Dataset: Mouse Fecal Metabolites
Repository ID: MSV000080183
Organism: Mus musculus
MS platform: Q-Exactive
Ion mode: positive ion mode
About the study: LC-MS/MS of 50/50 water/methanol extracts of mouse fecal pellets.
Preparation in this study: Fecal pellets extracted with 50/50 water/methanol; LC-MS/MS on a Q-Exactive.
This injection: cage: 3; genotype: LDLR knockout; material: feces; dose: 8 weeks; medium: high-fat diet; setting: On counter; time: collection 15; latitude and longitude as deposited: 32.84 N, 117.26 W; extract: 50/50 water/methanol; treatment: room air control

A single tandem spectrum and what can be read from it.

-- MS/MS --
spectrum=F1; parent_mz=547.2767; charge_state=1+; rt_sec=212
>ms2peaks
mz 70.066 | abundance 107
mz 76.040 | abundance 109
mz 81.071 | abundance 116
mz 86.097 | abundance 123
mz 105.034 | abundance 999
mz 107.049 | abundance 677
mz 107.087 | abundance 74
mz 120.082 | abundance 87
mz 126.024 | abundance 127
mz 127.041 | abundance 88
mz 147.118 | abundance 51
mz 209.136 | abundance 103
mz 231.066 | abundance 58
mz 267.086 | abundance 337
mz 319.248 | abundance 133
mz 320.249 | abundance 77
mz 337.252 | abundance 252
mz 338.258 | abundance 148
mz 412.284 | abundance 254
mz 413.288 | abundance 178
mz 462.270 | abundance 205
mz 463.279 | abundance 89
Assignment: Ion formula probably C26H44NO9S+. What was isolated is the M+1 isotope of that ion. Estimated probability 0.57.
